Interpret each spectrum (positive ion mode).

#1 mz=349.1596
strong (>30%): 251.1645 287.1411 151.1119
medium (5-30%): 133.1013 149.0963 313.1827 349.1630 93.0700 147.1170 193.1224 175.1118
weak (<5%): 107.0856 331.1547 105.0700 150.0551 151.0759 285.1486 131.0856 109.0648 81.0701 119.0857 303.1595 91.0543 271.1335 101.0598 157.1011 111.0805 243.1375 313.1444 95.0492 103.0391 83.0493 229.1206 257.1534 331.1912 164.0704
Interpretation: Neutral losses: HCl to 313.1827. By mass alone: 151.1119 C10H15O+, 147.1170 C11H15+, 93.0700 C7H9+. Eluted at 6.1 min.

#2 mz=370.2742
strong (>30%): 370.2746 [C24H36NO2+ precursor]
medium (5-30%): 335.1856 133.1013 353.1595 161.0963 [C11H13O+] 335.1487 117.0700 [C9H9+] 317.1750 91.0543 [C7H7+] 307.1543 119.0857 [C9H11+] 229.1829 [C16H23N+•] 131.0856 145.1012 289.1799 321.1700 107.0857 [C8H11+] 105.0700 [C8H9+] 275.1282 353.1969 93.0700 [C7H9+] 201.1274 [C14H17O+] 321.1334 159.1170 [C12H15+] 173.1326 [C13H17+] 157.1012 [C12H13+] 183.1170 [C14H15+] 135.0805 [C9H11O+] 143.0857 [C11H11+] 81.0702 [C6H9+]
weak (<5%): 171.1169 [C13H15+] 229.1229 [C15H17O2+] 95.0857 [C7H11+] 293.1388 129.0699 [C10H9+] 121.1014
Interpretation: Tentative composition C24H36NO2+. (p = 0.72). Eluted at 7.6 min.

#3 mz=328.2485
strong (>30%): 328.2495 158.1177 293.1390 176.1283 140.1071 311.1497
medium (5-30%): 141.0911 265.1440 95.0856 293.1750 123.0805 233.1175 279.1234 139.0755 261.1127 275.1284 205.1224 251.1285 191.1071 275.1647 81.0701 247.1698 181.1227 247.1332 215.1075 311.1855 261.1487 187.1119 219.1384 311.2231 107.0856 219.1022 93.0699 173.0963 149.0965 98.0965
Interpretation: Neutral losses: NH3 to 311.2231. By mass alone: 158.1177 C8H16NO2+, 141.0911 C8H13O2+, 140.1071 C8H14NO+, 139.0755 C8H11O2+, 123.0805 C8H11O+, 107.0856 C8H11+, 98.0965 C6H12N+, 95.0856 C7H11+, 93.0699 C7H9+, 81.0701 C6H9+. Eluted at 7.4 min.

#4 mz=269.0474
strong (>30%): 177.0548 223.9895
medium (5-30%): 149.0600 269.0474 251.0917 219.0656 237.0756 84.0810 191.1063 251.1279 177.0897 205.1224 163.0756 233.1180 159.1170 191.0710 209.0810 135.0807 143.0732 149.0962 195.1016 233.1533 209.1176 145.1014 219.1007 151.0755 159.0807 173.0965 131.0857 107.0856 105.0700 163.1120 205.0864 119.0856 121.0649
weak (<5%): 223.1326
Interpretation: Neutral losses: C2H7N to 223.9895. By mass alone: 151.0755 C9H11O2+, 135.0807 C9H11O+, 121.0649 C8H9O+, 119.0856 C9H11+, 107.0856 C8H11+, 105.0700 C8H9+. Eluted at 5.0 min.

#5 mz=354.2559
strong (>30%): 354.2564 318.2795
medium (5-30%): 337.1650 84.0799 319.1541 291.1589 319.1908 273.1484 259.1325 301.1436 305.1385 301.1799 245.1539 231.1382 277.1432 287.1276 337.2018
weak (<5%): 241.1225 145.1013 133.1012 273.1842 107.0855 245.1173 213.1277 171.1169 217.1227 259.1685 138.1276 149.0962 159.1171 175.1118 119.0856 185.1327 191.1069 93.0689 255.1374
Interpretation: Neutral losses: HCl to 318.2795. By mass alone: 171.1169 C13H15+, 107.0855 C8H11+. Eluted at 7.4 min.

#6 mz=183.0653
strong (>30%): 137.0598 [C8H9O2+ (loss of CH2O2)] 165.0548 [C9H9O3+ (loss of H2O)] 109.0649 [C7H9O+ (loss of C2H2O3)]
medium (5-30%): 95.0492 [C6H7O+ (loss of C3H4O3)] 183.0654 [C9H11O4+ precursor] 81.0701 [C6H9+]
weak (<5%): 91.0543 [C7H7+ (loss of C2H4O4)] 97.0285 [C5H5O2+ (loss of C4H6O2)] 123.0441 119.0492 79.0545 123.0806 93.0700 121.0650 139.0754 113.9637 165.0908 95.0856 113.0598 109.1015
Interpretation: Tentatively 3,5-Dihydroxyphenylpropionoic acid, O=C(O)CCc1cc(O)cc(O)c1 (C9H10O4, [M+H]+). (p = 0.59). Eluted at 6.9 min.
Structure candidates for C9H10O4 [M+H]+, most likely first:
  59% 3,5-Dihydroxyphenylpropionoic acid, O=C(O)CCc1cc(O)cc(O)c1
  41% other

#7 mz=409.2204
strong (>30%): 409.2217 [C22H33O7+ precursor]
medium (5-30%): 121.0648 [C8H9O+] 95.0491 [C6H7O+] 149.0961 107.0856 [C8H11+] 151.0756 [C9H11O2+] 131.0857 123.0803 [C8H11O+] 121.1014 93.0701 [C7H9+] 109.0649 [C7H9O+] 133.1011 81.0700 [C6H9+] 169.0863 [C9H13O3+] 119.0856 [C9H11+] 392.2240 135.0804 [C9H11O+] 145.1015 373.2052 392.1708 374.2074 159.0810 [C11H11O+] 105.0701 [C8H9+] 217.1224 [C14H17O2+] 163.1118 [C11H15O+] 161.0965 [C11H13O+] 157.1010 [C12H13+] 391.2180 171.1170 [C13H15+] 95.0856 [C7H11+] 177.0910 [C11H13O2+] 175.1118 [C12H15O+] 203.1061 [C13H15O2+] 79.0545 [C6H7+] 313.1442 [C19H21O4+ (loss of C3H12O3)] 285.1497
Interpretation: Likely formula C22H32O7 ([M+H]+, ion C22H33O7+). (p = 0.84). Eluted at 7.5 min.

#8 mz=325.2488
strong (>30%): 273.1851 290.2116 [C18H28NO2+ (loss of H2O + NH3)] 255.1745 272.2008 [C18H26NO+ (loss of 2 H2O + NH3)] 133.1013 161.0963 [C11H13O+] 308.1571 307.1541 127.0755 [C7H11O2+] 121.1014 145.1013 147.1169 [C11H15+] 119.0857 [C9H11+] 175.1120 [C12H15O+] 93.0700 [C7H9+] 247.1333
medium (5-30%): 131.0856 81.0702 [C6H9+] 237.1645 107.0856 [C8H11+] 233.1173 149.0963 105.0700 [C8H9+] 289.1800 159.1170 [C12H15+] 135.1169 [C10H15+] 262.1526 163.1120 [C11H15O+] 291.1958 109.0649 [C7H9O+] 229.1227 95.0856 [C7H11+] 189.1276 275.1278 171.1170 [C13H15+] 193.1223 [C12H17O2+]
Interpretation: Tentative composition C18H33N2O3+. The call may need more than this one scan. (p = 0.65). Eluted at 6.8 min.

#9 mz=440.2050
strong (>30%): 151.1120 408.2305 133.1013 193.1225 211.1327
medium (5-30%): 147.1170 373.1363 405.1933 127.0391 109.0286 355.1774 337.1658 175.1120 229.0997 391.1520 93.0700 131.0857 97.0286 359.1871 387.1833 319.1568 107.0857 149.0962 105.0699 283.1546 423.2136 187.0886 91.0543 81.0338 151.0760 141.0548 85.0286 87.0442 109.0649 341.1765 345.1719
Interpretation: By mass alone: 151.1120 C10H15O+, 147.1170 C11H15+, 141.0548 C7H9O3+, 127.0391 C6H7O3+, 109.0649 C7H9O+, 109.0286 C6H5O2+, 107.0857 C8H11+, 105.0699 C8H9+, 97.0286 C5H5O2+, 93.0700 C7H9+, 91.0543 C7H7+, 87.0442 C4H7O2+, 85.0286 C4H5O2+, 81.0338 C5H5O+. Eluted at 6.7 min.

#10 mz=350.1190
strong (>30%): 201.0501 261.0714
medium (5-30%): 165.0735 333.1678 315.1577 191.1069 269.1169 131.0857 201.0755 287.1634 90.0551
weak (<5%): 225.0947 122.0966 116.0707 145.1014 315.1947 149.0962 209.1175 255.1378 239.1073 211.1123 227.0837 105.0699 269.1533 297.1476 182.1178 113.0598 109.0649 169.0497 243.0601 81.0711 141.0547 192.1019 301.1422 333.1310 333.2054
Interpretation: By mass alone: 90.0551 C3H8NO2+. Eluted at 8.2 min.

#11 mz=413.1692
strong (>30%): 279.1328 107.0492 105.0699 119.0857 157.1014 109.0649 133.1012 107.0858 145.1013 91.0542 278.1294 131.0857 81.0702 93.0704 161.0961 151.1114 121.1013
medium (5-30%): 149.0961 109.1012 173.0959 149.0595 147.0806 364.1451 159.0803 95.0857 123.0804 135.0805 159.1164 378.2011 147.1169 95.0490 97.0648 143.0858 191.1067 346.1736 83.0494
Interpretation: Tentative composition C25H22N3O3+. The selected precursor is its M+1 isotope peak. (p = 0.84). Eluted at 7.8 min.

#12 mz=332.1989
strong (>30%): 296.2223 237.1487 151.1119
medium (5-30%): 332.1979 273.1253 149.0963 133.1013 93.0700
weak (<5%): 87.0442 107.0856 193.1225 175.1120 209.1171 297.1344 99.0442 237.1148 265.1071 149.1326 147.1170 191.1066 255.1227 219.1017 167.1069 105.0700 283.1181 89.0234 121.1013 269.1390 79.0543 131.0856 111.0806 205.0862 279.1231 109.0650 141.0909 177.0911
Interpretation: Neutral losses: HCl to 296.2223, C3H9N to 273.1253. By mass alone: 151.1119 C10H15O+, 93.0700 C7H9+. Eluted at 6.0 min.

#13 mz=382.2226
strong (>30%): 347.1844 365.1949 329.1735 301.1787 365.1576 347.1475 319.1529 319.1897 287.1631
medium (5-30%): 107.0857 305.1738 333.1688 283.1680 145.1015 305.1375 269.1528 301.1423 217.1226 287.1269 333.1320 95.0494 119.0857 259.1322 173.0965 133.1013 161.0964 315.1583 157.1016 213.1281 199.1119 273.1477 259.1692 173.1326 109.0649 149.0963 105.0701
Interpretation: Likely formula C20H28O6 ([M+NH4]+, ion C20H32NO6+). Eluted at 7.5 min.

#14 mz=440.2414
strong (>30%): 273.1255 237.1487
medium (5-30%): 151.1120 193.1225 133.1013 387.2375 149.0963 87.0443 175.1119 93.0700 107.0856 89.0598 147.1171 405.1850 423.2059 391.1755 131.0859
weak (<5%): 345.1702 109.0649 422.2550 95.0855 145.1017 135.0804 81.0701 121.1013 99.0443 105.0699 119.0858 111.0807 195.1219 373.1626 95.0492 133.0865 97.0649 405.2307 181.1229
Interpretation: By mass alone: 151.1120 C10H15O+, 147.1171 C11H15+, 107.0856 C8H11+, 93.0700 C7H9+, 89.0598 C4H9O2+, 87.0443 C4H7O2+. Eluted at 8.4 min.

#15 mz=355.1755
strong (>30%): 151.1119 [C10H15O+] 133.1013 338.1670 320.1567 147.1169 [C11H15+] 93.0700 [C7H9+]
medium (5-30%): 193.1223 [C12H17O2+] 175.1120 [C12H15O+] 109.0648 [C7H9O+] 337.1647 [C18H25O6+ (loss of H2O)] 259.1333 [C16H19O3+ (loss of C2H8O4)] 105.0701 [C8H9+] 319.1540 [C18H23O5+ (loss of 2 H2O)] 131.0856 107.0857 [C8H11+] 149.0964 292.1617 151.0756 [C9H11O2+] 291.1595 [C17H23O4+ (loss of CH2O2 + H2O)] 81.0701 [C6H9+] 231.1380 [C15H19O2+] 277.1439 [C16H21O4+ (loss of C2H6O3)] 274.1518 123.0806 [C8H11O+] 217.1224 [C14H17O2+] 119.0858 [C9H11+] 145.1013 203.1066 [C13H15O2+] 157.1013 [C12H13+] 273.1488 [C17H21O3+ (loss of CH6O4)] 302.1471 91.0543 [C7H7+] 121.1012 189.0915 [C12H13O2+] 245.1171 [C15H17O3+] 147.0803 [C10H11O+]
Interpretation: Likely formula C18H26O7 ([M+H]+, ion C18H27O7+). (p = 0.83). Eluted at 6.2 min.

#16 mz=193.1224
strong (>30%): 175.0755 147.0805 [C10H11O+ (loss of C2H6O)] 119.0856 [C9H11+ (loss of C3H6O2)]
medium (5-30%): 91.0543 [C7H7+] 133.1012 193.1227 [C12H17O2+ precursor] 137.0961 [C9H13O+ (loss of C3H4O)] 151.0754 [C9H11O2+ (loss of C3H6)] 121.0648 [C8H9O+ (loss of C4H8O)] 109.0649 [C7H9O+ (loss of C5H8O)] 105.0699 [C8H9+ (loss of C4H8O2)] 93.0700 [C7H9+] 123.0804 [C8H11O+ (loss of C4H6O)] 97.0285 [C5H5O2+ (loss of C7H12)] 165.0912 [C10H13O2+ (loss of C2H4)] 129.0700 [C10H9+ (loss of C2H8O2)] 119.0492 [C8H7O+ (loss of C4H10O)] 147.1168 [C11H15+ (loss of CH2O2)]
weak (<5%): 121.1013 137.0599 [C8H9O2+ (loss of C4H8)] 107.0855 [C8H11+ (loss of C4H6O2)] 133.0649 [C9H9O+ (loss of C3H8O)] 79.0545 109.1014 175.1116 117.0698 95.0491 131.0857 123.0442 161.0961 81.0702
Interpretation: Ion formula C12H17O2+; adduct and structure open. May be an in-source fragment. (p = 1.00). Eluted at 7.5 min.

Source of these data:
Source given for the study: Ocean Environmental Samples
MS platform: Q Exactive
Setting: ocean, CCE P2107 cruise
Method: Q Exactive
Data set: 220420 CCEP2107JA EnvMetabOrbi
Keywords: Ocean
